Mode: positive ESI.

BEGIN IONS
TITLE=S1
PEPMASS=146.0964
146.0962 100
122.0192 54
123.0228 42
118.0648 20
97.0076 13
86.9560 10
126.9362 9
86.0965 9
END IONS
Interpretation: Ion formula probably C10H12N+. This ion alone may not settle the call. Eluted at 79 s.

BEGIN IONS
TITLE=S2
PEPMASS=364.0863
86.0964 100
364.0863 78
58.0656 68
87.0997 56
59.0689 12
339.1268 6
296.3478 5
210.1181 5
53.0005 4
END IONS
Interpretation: Low-mass fragments fit 86.0964 C5H12N+, 58.0656 C3H8N+. Often a marker: 86.0964 (leucine or isoleucine immonium); isomers are possible. Formula: undetermined. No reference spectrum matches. Eluted at 120 s.

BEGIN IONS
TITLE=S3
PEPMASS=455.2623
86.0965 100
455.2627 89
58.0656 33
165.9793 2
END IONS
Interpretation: Tentatively O=C1CCCN1CCC(CC(CCN1CCCC1=O)N1CCCC1=O)N1CCCC1=O (C23H36N4O4, [M+Na]+). This ion alone may not settle the call. Eluted at 169 s.
Peak formulas, by exact mass: m/z 455.2627 precursor; m/z 86.0965 C5H12N+; m/z 58.0656 C3H8N+

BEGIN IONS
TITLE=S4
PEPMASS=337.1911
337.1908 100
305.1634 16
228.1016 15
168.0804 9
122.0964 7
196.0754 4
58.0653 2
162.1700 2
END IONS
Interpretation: Composition C21H25N2O2+; not identified further. Eluted at 221 s.
Peak formulas, by exact mass: m/z 337.1908 precursor; m/z 228.1016 C14H14NO2+; m/z 196.0754 C13H10NO+; m/z 168.0804 C12H10N+; m/z 122.0964 C8H12N+; m/z 58.0653 C3H8N+

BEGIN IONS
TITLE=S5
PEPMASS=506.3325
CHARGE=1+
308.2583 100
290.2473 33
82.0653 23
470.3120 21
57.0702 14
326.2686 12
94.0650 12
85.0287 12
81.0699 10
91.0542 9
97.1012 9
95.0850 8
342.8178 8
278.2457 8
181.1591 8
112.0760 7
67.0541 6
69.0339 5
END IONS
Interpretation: Likely formula C25H47NO9 ([M+H]+, ion C25H48NO9+). Eluted at 227 s.
Peak formulas, by exact mass: m/z 470.3120 C25H44NO7+ (2 H2O lost); m/z 326.2686 C19H36NO3+; m/z 308.2583 C19H34NO2+; m/z 181.1591 C12H21O+; m/z 112.0760 C6H10NO+; m/z 97.1012 C7H13+; m/z 95.0850 C7H11+; m/z 94.0650 C6H8N+; m/z 91.0542 C7H7+; m/z 85.0287 C4H5O2+; m/z 82.0653 C5H8N+; m/z 81.0699 C6H9+; m/z 69.0339 C4H5O+; m/z 67.0541 C5H7+; m/z 57.0702 C4H9+

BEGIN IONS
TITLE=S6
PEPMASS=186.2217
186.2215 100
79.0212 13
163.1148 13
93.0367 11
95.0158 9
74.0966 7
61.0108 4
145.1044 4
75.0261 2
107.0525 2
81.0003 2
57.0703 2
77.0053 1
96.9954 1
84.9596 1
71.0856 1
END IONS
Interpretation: Low-mass fragments fit 74.0966 C4H12N+, 71.0856 C5H11+, 57.0703 C4H9+. Formula: undetermined. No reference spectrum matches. Eluted at 228 s.

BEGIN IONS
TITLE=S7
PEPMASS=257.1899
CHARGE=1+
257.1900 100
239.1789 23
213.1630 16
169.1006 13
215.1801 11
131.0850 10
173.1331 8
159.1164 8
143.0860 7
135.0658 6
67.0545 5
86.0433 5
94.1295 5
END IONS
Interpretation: A weak lead: FA 18:5, C18H26O2, [M+H-H2O]+. Eluted at 419 s.
Peak formulas, by exact mass: m/z 257.1900 precursor; m/z 239.1789 C18H23+ (H2O lost); m/z 215.1801 C16H23+ (C2H2O lost); m/z 213.1630 C16H21+ (C2H4O lost); m/z 173.1331 C13H17+ (C5H8O lost); m/z 169.1006 C13H13+ (C5H12O lost); m/z 159.1164 C12H15+ (C6H10O lost); m/z 143.0860 C11H11+; m/z 131.0850 C10H11+; m/z 67.0545 C5H7+

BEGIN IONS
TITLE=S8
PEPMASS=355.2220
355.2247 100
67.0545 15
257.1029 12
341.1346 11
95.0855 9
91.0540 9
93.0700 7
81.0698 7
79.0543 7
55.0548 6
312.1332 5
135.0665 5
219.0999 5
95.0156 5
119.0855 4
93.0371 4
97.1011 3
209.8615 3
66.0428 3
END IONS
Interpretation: Low-mass fragments fit 135.0665 C6H7N4+, 119.0855 C9H11+, 97.1011 C7H13+, 95.0855 C7H11+, 93.0700 C7H9+, 91.0540 C7H7+, 81.0698 C6H9+, 79.0543 C6H7+, 67.0545 C5H7+. Often a marker: 91.0540 (benzyl or tropylium); isomers are possible. Formula: undetermined. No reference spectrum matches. Eluted at 423 s.

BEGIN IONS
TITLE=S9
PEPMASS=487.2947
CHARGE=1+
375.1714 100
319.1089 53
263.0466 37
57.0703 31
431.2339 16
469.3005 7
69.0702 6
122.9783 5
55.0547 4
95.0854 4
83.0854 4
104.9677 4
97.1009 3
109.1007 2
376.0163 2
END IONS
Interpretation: Tentatively CC(C)(C)c1cc2c(c(C(C)(C)C)c1)OP(=O)(O)Oc1c(cc(C(C)(C)C)cc1C(C)(C)C)C2 (C29H43O4P, [M+H]+). Eluted at 437 s.
Peak formulas, by exact mass: m/z 431.2339 C25H36O4P+ (C4H8 lost); m/z 375.1714 C21H28O4P+; m/z 319.1089 C17H20O4P+; m/z 263.0466 C13H12O4P+; m/z 95.0854 C7H11+; m/z 83.0854 C6H11+; m/z 69.0702 C5H9+; m/z 57.0703 C4H9+; m/z 55.0547 C4H7+
Candidates for C29H43O4P [M+H]+, with the chance of each: CC(C)(C)c1cc2c(c(C(C)(C)C)c1)OP(=O)(O)Oc1c(cc(C(C)(C)C)cc1C(C)(C)C)C2, p=0.52; CC(C)(C)c1ccc2c(C(C)(C)C)c1Cc1c(C(C)(C)C)ccc(c1C(C)(C)C)OP(=O)(O)O2, p=0.04; COP1(=O)Oc2c(cc(C(C)(C)C)cc2C(C)(C)C)-c2cc(C(C)(C)C)cc(C(C)(C)C)c2O1, p=0.04; CC(C)(C)c1cc2c(c(C(C)(C)C)c1)Cc1c(cc(C(C)(C)C)cc1C(C)(C)C)OP(=O)(O)O2, p=0.04; not listed, p=0.36

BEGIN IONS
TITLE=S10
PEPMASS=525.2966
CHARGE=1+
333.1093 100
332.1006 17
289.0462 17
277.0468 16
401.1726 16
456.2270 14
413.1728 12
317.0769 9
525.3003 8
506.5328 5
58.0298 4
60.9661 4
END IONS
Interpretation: Likely formula C33H42O4 ([M+Na]+, ion C33H42NaO4+). Eluted at 478 s.
Peak formulas, by exact mass: m/z 525.3003 precursor; m/z 456.2270 C28H33NaO4+•; m/z 413.1728 C25H26NaO4+; m/z 401.1726 C24H26NaO4+; m/z 333.1093 C19H18NaO4+; m/z 289.0462 C16H10NaO4+; m/z 277.0468 C15H10NaO4+
Candidates for C33H42O4 [M+Na]+, with the chance of each: Nemorosone, CC(C)=CCC1=C(O)C2(CC=C(C)C)CC(CC=C(C)C)C(C)(C)C(C(=O)c3ccccc3)(C1=O)C2=O, p=0.07; 7-epiclusianone, CC(C)=CCC1CC2(CC=C(C)C)C(=O)C(C(=O)c3ccccc3)=C(O)C(CC=C(C)C)(C2=O)C1(C)C, p=0.04; not listed, p=0.89

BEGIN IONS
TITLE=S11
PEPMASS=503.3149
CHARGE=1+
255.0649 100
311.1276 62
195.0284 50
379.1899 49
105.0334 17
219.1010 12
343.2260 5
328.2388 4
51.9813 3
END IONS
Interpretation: Ion formula probably C33H43O4+. Eluted at 480 s.
Peak formulas, by exact mass: m/z 379.1899 C24H27O4+; m/z 343.2260 C22H31O3+; m/z 311.1276 C19H19O4+; m/z 255.0649 C15H11O4+; m/z 219.1010 C13H15O3+; m/z 105.0334 C7H5O+

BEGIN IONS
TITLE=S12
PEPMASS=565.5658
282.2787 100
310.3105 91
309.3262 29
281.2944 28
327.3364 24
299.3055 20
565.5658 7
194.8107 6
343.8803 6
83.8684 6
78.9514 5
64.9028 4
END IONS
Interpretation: Likely N-[2-(hexadecanoylamino)ethyl]octadecanamide, CCCCCCCCCCCCCCCCCC(=O)NCCNC(=O)CCCCCCCCCCCCCCC or a close isomer (C36H72N2O2, [M+H]+). Eluted at 626 s.
Peak formulas, by exact mass: m/z 565.5658 precursor; m/z 327.3364 C20H43N2O+; m/z 310.3105 C20H40NO+; m/z 309.3262 C20H41N2+; m/z 299.3055 C18H39N2O+; m/z 282.2787 C18H36NO+; m/z 281.2944 C18H37N2+
Candidates for C36H72N2O2 [M+H]+, with the chance of each: N-[2-(hexadecanoylamino)ethyl]octadecanamide, CCCCCCCCCCCCCCCCCC(=O)NCCNC(=O)CCCCCCCCCCCCCCC, p=0.73; not listed, p=0.27

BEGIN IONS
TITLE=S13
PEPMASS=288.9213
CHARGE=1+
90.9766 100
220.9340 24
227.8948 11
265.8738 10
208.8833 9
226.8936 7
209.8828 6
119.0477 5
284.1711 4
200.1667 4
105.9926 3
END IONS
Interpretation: Likely inorganic or metal-containing ion. Eluted at 718 s.

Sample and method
Acquired on: Q Exactive
Run type: blank
Method: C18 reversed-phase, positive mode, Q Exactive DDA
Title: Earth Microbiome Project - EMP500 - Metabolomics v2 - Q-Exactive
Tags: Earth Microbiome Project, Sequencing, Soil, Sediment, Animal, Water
